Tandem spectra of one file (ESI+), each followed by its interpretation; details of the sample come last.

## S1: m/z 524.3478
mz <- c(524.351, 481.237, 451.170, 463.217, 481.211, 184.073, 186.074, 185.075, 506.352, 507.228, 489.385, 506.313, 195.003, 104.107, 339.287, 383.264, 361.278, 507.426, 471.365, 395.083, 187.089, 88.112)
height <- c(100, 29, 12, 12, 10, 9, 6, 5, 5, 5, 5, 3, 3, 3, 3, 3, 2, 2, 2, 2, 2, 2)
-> Small ions: 104.107 C5H14NO+, 88.112 C5H14N+. RT = 1.3 min

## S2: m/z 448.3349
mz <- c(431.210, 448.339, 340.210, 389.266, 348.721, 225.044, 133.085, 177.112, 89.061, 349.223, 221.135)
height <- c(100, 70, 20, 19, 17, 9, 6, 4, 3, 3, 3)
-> Ion formula probably C25H47NNaO4+. Some main peaks are unassigned, so the spectrum may be mixed. RT = 1.6 min

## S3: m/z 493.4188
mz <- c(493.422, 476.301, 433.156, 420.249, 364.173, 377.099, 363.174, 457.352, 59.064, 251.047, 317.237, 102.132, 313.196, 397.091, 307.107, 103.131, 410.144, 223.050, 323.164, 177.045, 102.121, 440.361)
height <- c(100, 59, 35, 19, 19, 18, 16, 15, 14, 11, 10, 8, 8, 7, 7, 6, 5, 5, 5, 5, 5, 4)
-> Ion formula probably C26H57N2O6+. This ion alone may not settle the call. RT = 2.5 min

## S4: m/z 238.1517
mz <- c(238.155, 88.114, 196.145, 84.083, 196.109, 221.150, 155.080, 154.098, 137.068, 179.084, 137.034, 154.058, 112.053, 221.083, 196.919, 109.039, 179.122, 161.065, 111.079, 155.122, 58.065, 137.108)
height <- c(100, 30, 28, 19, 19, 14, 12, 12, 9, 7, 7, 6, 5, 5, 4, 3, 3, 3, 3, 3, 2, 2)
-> Small ions: 58.065 C3H8N+. RT = 2.8 min

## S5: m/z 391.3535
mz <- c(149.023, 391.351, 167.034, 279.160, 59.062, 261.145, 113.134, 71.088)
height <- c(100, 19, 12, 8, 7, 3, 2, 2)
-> Composition C21H47N2O4+; not identified further. This ion alone may not settle the call. RT = 2.2 min

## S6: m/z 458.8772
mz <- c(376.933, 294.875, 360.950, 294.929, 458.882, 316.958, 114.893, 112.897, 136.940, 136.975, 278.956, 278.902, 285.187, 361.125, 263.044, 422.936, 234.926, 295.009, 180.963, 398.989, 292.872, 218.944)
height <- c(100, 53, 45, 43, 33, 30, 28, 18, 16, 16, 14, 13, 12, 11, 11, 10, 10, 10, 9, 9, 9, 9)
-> Likely inorganic or metal-containing ion. RT = 0.4 min

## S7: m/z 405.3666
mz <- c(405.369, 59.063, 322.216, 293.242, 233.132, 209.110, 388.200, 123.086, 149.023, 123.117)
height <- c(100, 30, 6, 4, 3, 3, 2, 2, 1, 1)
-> Ion formula probably C22H49N2O4+. This ion alone may not settle the call. RT = 2.7 min

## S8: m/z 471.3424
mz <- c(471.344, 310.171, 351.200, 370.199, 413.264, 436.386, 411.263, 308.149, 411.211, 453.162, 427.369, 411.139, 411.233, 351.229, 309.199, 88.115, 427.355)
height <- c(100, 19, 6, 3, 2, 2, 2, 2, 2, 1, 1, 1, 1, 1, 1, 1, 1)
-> Composition C28H48NaO4+; not identified further. This ion alone may not settle the call. RT = 2.3 min

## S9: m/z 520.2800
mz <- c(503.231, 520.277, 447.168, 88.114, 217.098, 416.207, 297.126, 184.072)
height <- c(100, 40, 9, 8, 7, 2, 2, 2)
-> Ion formula probably C28H35FN7O2+. A better scan would help confirm this. Some main peaks are unassigned, so the spectrum may be mixed. RT = 1.0 min

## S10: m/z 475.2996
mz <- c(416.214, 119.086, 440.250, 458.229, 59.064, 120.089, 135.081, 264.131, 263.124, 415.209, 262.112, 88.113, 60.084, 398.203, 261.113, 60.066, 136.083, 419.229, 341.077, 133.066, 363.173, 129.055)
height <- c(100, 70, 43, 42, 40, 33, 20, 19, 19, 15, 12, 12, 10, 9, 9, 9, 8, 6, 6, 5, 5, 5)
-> Small ions: 119.086 C9H11+, 88.113 C5H14N+. RT = 0.8 min

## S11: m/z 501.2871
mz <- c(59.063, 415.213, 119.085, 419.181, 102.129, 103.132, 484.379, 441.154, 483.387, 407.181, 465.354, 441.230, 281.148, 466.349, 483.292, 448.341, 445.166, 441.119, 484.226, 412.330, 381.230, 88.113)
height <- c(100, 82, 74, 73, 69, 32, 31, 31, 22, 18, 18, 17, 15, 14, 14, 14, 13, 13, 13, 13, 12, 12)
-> Small ions: 119.085 C9H11+, 102.129 C6H16N+. RT = 0.9 min

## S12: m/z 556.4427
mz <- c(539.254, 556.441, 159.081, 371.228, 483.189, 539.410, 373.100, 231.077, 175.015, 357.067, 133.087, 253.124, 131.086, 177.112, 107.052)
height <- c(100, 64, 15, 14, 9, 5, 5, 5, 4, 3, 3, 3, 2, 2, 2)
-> Ion formula probably C28H62NO9+. RT = 2.9 min

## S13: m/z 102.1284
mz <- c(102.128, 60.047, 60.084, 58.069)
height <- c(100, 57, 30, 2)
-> Ion formula probably C6H16N+. RT = 2.8 min

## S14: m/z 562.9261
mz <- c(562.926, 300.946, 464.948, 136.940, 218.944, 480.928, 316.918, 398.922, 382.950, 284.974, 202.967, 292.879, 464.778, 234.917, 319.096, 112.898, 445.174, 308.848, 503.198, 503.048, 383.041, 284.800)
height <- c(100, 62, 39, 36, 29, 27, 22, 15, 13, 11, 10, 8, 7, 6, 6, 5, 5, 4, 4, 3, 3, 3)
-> Likely inorganic or metal-containing ion. RT = 0.4 min

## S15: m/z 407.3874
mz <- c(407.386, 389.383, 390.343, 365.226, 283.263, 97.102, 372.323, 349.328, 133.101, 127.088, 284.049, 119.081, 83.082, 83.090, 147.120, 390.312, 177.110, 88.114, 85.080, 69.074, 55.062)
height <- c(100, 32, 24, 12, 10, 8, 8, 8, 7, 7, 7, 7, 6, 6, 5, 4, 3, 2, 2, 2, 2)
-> Ion formula probably C27H51O2+. May be an in-source fragment. RT = 3.0 min

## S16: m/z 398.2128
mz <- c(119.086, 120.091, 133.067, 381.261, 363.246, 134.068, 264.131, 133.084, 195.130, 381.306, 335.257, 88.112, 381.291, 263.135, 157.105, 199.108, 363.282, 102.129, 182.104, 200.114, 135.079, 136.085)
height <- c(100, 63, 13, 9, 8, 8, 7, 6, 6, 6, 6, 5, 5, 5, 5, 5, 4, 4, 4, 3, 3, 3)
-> Small ions: 119.086 C9H11+, 88.112 C5H14N+. RT = 0.7 min

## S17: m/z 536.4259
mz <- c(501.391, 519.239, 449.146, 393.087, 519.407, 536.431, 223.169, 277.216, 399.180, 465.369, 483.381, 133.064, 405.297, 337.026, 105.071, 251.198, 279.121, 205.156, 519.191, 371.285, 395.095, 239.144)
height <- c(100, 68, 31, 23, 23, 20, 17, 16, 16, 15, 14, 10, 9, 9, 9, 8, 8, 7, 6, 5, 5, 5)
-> Losses from the precursor: H2O + NH3 to 501.391. Small ions: 105.071 C8H9+. RT = 1.0 min

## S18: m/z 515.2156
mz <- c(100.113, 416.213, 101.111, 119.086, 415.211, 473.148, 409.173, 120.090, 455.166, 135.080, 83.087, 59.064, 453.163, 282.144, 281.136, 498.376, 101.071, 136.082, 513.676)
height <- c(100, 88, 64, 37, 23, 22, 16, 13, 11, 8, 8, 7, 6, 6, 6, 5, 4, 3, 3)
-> Small ions: 119.086 C9H11+, 100.113 C6H14N+, 83.087 C6H11+. RT = 0.8 min

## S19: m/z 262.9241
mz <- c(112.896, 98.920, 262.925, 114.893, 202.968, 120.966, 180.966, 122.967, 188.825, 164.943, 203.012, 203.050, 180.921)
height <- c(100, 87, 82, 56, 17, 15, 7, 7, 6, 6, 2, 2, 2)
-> Likely inorganic or metal-containing ion. RT = 0.4 min

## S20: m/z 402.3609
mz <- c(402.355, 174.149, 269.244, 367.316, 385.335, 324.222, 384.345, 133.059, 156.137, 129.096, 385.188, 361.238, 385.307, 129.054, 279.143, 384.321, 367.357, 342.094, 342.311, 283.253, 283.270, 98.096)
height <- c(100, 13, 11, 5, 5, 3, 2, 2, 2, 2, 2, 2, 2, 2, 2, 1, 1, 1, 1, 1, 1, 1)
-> Ion formula probably C23H48NO4+. A better scan would help confirm this. RT = 3.2 min

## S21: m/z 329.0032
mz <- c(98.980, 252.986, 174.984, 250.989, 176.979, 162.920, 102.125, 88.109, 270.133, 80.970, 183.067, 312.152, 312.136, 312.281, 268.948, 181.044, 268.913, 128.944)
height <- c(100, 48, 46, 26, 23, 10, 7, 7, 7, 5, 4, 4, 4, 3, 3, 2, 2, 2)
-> Likely inorganic or metal-containing ion. RT = 0.1 min

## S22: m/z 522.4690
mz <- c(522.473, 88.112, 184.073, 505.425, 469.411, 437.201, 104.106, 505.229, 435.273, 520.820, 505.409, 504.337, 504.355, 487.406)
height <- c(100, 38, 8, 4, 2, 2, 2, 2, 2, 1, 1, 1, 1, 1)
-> Formula candidates: C36H60NO+ 0.42. Small ions: 88.112 C5H14N+. RT = 2.5 min

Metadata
Source: Homo sapiens
Sample: clinical group: healthy control; material: plasma; method: reversed-phase LC-MS, positive mode, QTOF; treatment: rest
Project: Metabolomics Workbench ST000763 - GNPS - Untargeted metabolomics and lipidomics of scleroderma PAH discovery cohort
